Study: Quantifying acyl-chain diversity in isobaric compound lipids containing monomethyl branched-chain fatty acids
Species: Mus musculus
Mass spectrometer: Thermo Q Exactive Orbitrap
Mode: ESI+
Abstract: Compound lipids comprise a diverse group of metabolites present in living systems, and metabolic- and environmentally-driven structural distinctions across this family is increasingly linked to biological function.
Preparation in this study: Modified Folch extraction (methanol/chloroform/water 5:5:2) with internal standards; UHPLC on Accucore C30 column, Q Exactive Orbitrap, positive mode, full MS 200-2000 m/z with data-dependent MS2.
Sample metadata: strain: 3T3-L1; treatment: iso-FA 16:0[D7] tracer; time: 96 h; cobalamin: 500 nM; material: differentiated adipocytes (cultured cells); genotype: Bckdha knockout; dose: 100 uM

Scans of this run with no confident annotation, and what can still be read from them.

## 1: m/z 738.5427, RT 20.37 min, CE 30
361.2727	999	C23H37O3+
95.0851	552	C7H11+
378.2753	541	C19H41NO4P+
92.0091	535
280.3006	515
133.1011	431	C10H13+
67.0543	382	C5H7+
81.0696	379	C6H9+
91.0540	358	C7H7+
119.0851	314	C9H11+
93.0700	303	C7H9+
105.0700	296	C8H9+
107.0855	254	C8H11+
69.0698	237	C5H9+
121.1004	233	C9H13+
97.0648	223	C6H9O+
341.9903	219
129.9290	217
Annotation: Best ion formula, uncertain: C42H77NO7P+.

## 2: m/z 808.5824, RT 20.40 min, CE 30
146.9815	999	C2H5NaO4P+
184.0740	744
86.0962	587	C5H12N+
625.5104	374
92.0120	229
400.0370	198
603.5253	189
382.1175	176
571.9974	168
216.1657	165
324.0096	158
57.0701	141	C4H9+
89.0321	136
Annotation: Best ion formula, uncertain: C44H84NNaO8P+. Class: Glycerophospholipids. This scan alone may not settle the call.

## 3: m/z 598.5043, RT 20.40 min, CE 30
327.2515	999	C19H35O4+
381.3004	831	C23H41O4+
493.4228	529	C31H57O4+
71.0490	496	C4H7O+
81.0699	372	C6H9+
109.1010	368	C8H13+
95.0850	353	C7H11+
121.1012	326	C9H13+
355.2834	286	C21H39O4+
57.0699	283	C4H9+
85.1008	261	C6H13+
594.5720	199
432.7126	191
83.0855	173	C6H11+
85.9675	171
350.8035	170
85.1139	163
321.7917	155
Annotation: Likely formula C35H64O6 ([M+NH4]+, ion C35H68NO6+).

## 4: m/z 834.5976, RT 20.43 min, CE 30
146.9814	999	C2H5NaO4P+
651.5278	474
86.0962	305	C5H12N+
629.5433	164
92.0113	117	C3H3NNaO+
184.0730	102
775.5191	99
95.0853	65	C7H11+
81.0696	65	C6H9+
636.4211	58
107.0855	57	C8H11+
71.0727	56
128.0593	52
88.9565	44
Annotation: Likely formula C46H86NO8P ([M+Na]+, ion C46H86NNaO8P+).

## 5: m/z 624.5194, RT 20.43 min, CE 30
353.2698	999
88.1119	841
381.3009	630
71.0490	425	C4H7O+
519.4387	362	C33H59O4+
95.0853	344	C7H11+
83.0850	290	C6H11+
92.0125	284
135.1166	271	C10H15+
69.0698	237	C5H9+
92.0063	212
81.0699	198	C6H9+
121.1010	195	C9H13+
209.1905	157	C14H25O+
109.1010	148	C8H13+
97.1011	136	C7H13+
93.0700	133	C7H9+
123.1168	118	C9H15+
Annotation: The ion is C37H70NO6+.

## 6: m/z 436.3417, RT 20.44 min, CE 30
149.0229	999	C8H5O3+
167.0336	164	C8H7O4+
71.0853	157	C5H11+
57.0700	110	C4H9+
92.0075	18
113.1322	18
92.0117	18
165.8410	12
116.9355	11
180.2192	10
Annotation: Likely formula C26H42O4 ([M+NH4]+, ion C26H46NO4+).
Candidates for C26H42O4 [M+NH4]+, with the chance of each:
  Dinonyl phthalate, CCCCCCCCCOC(=O)c1ccccc1C(=O)OCCCCCCCCC, p=0.11
  Octyl decyl phthalate, CCCCCCCCCCOC(=O)c1ccccc1C(=O)OCCCCCCCC, p=0.05
  1-O-heptyl 2-O-undecyl benzene-1,2-dicarboxylate, CCCCCCCCCCCOC(=O)c1ccccc1C(=O)OCCCCCCC, p=0.04
  bis(2-ethylheptyl) benzene-1,2-dicarboxylate, CCCCCC(CC)COC(=O)c1ccccc1C(=O)OCC(CC)CCCCC, p=0.03
  other, p=0.77

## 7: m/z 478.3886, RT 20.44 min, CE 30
88.1119	999	C5H14N+
71.0853	31
Annotation: Best ion formula, uncertain: C29H52NO4+.

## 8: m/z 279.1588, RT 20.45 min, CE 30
149.0231	999	C8H5O3+
71.0854	62	C5H11+
57.0700	54	C4H9+
167.0335	38
Annotation: Tentatively MEHP, CCCCC(CC)COC(=O)c1ccccc1C(=O)O (C16H22O4, [M+H]+).
Candidates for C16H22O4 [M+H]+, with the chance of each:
  MEHP, CCCCC(CC)COC(=O)c1ccccc1C(=O)O, p=0.67
  Octyl hydrogen phthalate, CCCCCCCCOC(=O)c1ccccc1C(=O)O, p=0.04
  other, p=0.29

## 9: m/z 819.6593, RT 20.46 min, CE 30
184.0729	999	C5H15NO4P+
86.0962	72	C5H12N+
92.0098	29
503.9240	21
144.1504	18
80.9445	17
77.0582	17
Annotation: Best ion formula, uncertain: C45H92N2O8P+. This scan alone may not settle the call.

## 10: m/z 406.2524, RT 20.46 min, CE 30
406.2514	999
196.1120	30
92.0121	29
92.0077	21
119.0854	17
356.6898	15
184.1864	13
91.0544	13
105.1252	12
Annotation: Best ion formula, uncertain: C30H32N+. This scan alone may not settle the call.

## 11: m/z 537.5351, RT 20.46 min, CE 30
282.2781	999	C18H36NO+
281.2950	226	C18H37N2+
299.3047	188	C18H39N2O+
310.3107	30
92.0113	24
254.2473	21
424.4481	12
473.4436	11
115.1406	10
155.0252	10
Annotation: [M+H]+ of C34H68N2O2; a weak lead is N-[2-(hexadecanoylamino)ethyl]hexadecanamide, CCCCCCCCCCCCCCCC(=O)NCCNC(=O)CCCCCCCCCCCCCCC or something close to it. Class: Fatty Acyls.
Candidates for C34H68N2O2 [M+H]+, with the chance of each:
  N-[2-(hexadecanoylamino)ethyl]hexadecanamide, CCCCCCCCCCCCCCCC(=O)NCCNC(=O)CCCCCCCCCCCCCCC, p=0.57
  2-hexyl-N-[2-(2-hexyldecanoylamino)ethyl]decanamide, CCCCCCCCC(CCCCCC)C(=O)NCCNC(=O)C(CCCCCC)CCCCCCCC, p=0.04
  other, p=0.39

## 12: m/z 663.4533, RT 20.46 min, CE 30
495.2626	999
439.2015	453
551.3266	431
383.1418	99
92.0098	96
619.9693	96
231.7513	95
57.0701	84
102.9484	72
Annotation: Likely Tris(2,4-di-tert-butylphenyl)phosphate, CC(C)(C)c1ccc(OP(=O)(Oc2ccc(C(C)(C)C)cc2C(C)(C)C)Oc2ccc(C(C)(C)C)cc2C(C)(C)C)c(C(C)(C)C)c1 (C42H63O4P, [M+H]+).

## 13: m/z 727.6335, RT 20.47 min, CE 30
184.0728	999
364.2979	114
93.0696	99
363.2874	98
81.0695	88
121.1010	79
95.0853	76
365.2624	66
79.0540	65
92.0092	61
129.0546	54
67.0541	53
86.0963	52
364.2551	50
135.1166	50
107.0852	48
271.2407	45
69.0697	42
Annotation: By mass alone: 135.1166 C10H15+, 129.0546 C6H9O3+, 121.1010 C9H13+, 95.0853 C7H11+, 93.0696 C7H9+, 86.0963 C5H12N+, 81.0695 C6H9+, 79.0540 C6H7+, 67.0541 C5H7+. The spectrum may be mixed.

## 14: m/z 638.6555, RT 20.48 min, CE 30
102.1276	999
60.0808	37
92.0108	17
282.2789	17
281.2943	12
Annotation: Formula candidates: C40H84N3O2+ (score 0.45, explains 92%). By mass alone: 102.1276 C6H16N+.

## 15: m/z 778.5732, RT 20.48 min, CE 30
389.3046	999	C25H41O3+
184.0728	930	C5H15NO4P+
95.0854	322	C7H11+
390.2745	282	C20H41NO4P+
67.0541	270	C5H7+
81.0698	266	C6H9+
93.0696	218	C7H9+
185.0765	196
91.0541	170	C7H7+
79.0541	140	C6H7+
292.2998	137	C20H38N+
105.0695	124	C8H9+
121.1010	123	C9H13+
135.1167	113	C10H15+
69.0698	113	C5H9+
119.0855	100	C9H11+
107.0852	95	C8H11+
186.0775	95
Annotation: Best ion formula, uncertain: C45H81NO7P+. Class: Glycerophospholipids.

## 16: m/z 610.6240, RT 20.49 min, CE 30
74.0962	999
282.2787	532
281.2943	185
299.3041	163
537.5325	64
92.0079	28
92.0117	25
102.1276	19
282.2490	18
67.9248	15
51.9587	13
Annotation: Formula candidates: C38H80N3O2+ (score 0.89, explains 81%). If right, neutral C38H79N3O2, [M+H]+. Assuming C38H80N3O2+: main product ions: 537.5325 C34H69N2O2+, 299.3041 C18H39N2O+, 282.2787 C18H36NO+, 281.2943 C18H37N2+, 74.0962 C4H12N+.

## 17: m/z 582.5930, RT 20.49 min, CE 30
282.2786	999	C18H36NO+
281.2944	356	C18H37N2+
299.3038	338	C18H39N2O+
537.5336	113	C34H69N2O2+ loss of C2H7N
92.0124	18
283.2808	13
282.3110	13
422.4500	11
546.9918	11
57.0700	10
Annotation: [M+NH4]+ of C36H72N2O2; a weak lead is N-[2-(hexadecanoylamino)ethyl]octadecanamide, CCCCCCCCCCCCCCCCCC(=O)NCCNC(=O)CCCCCCCCCCCCCCC or something close to it.
Candidates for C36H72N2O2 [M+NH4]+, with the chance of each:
  N-[2-(hexadecanoylamino)ethyl]octadecanamide, CCCCCCCCCCCCCCCCCC(=O)NCCNC(=O)CCCCCCCCCCCCCCC, p=0.65
  other, p=0.35

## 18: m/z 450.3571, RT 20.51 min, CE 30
60.0808	999	C3H10N+
149.0234	79	C8H5O3+
57.0701	16
92.0096	15
88.1122	13
275.9665	13
65.9462	12
71.0848	12
69.0540	12
99.8918	11
Annotation: The ion is C27H48NO4+. This scan alone may not settle the call.

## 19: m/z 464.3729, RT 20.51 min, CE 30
74.0964	999	C4H12N+
57.0700	41	C4H9+
149.0229	35
92.0117	15
Annotation: Best ion formula, uncertain: C28H50NO4+.

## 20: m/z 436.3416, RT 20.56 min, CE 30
149.0229	999	C8H5O3+
71.0854	148	C5H11+
167.0334	142	C8H7O4+
57.0700	96	C4H9+
92.0116	15
188.7873	12
392.7322	12
111.0384	11
131.0803	10
Annotation: Likely formula C26H42O4 ([M+NH4]+, ion C26H46NO4+).
Candidates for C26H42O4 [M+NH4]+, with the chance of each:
  Dinonyl phthalate, CCCCCCCCCOC(=O)c1ccccc1C(=O)OCCCCCCCCC, p=0.11
  Octyl decyl phthalate, CCCCCCCCCCOC(=O)c1ccccc1C(=O)OCCCCCCCC, p=0.05
  1-O-heptyl 2-O-undecyl benzene-1,2-dicarboxylate, CCCCCCCCCCCOC(=O)c1ccccc1C(=O)OCCCCCCC, p=0.04
  bis(2-ethylheptyl) benzene-1,2-dicarboxylate, CCCCCC(CC)COC(=O)c1ccccc1C(=O)OCC(CC)CCCCC, p=0.03
  other, p=0.77

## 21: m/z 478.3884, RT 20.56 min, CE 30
88.1118	999	C5H14N+
71.0854	27
92.0087	13
Annotation: Best ion formula, uncertain: C29H52NO4+.

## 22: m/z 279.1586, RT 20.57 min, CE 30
149.0230	999	C8H5O3+
71.0854	54	C5H11+
57.0699	51	C4H9+
167.0336	38
Annotation: Tentatively MEHP, CCCCC(CC)COC(=O)c1ccccc1C(=O)O (C16H22O4, [M+H]+). Class: Benzene and substituted derivatives.
Candidates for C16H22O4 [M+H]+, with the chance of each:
  MEHP, CCCCC(CC)COC(=O)c1ccccc1C(=O)O, p=0.66
  Octyl hydrogen phthalate, CCCCCCCCOC(=O)c1ccccc1C(=O)O, p=0.04
  other, p=0.30

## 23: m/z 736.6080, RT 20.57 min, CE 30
465.3572	999	C28H49O5+
109.1011	566	C8H13+
92.0092	362
547.4724	335	C35H63O4+
67.0541	282	C5H7+
81.0696	223	C6H9+
121.1011	202	C9H13+
74.0962	194
83.0852	157	C6H11+
237.2206	151	C16H29O+
95.0854	149	C7H11+
69.0698	142	C5H9+
173.1173	126	C9H17O3+
111.1170	89	C8H15+
123.1166	87	C9H15+
107.0856	85	C8H11+
614.1087	85
409.0113	85
Annotation: Best ion formula, uncertain: C44H82NO7+.

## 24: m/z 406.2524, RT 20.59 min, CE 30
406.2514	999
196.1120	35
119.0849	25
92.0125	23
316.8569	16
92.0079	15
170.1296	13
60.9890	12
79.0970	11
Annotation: Best ion formula, uncertain: C30H32N+. This scan alone may not settle the call.

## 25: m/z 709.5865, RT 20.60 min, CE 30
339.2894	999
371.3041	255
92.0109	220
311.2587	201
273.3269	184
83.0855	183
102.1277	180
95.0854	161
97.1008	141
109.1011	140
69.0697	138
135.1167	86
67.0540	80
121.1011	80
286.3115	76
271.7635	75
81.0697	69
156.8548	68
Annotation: Formula candidates: C45H77N2O4+ (score 0.56, explains 77%). Assuming C45H77N2O4+: assigned ions: 371.3041 C24H39N2O+, 339.2894 C21H39O3+, 311.2587 C19H35O3+, 135.1167 C10H15+, 121.1011 C9H13+, 109.1011 C8H13+, 102.1277 C6H16N+, 97.1008 C7H13+, 95.0854 C7H11+, 83.0855 C6H11+, 81.0697 C6H9+, 69.0697 C5H9+, 67.0540 C5H7+.
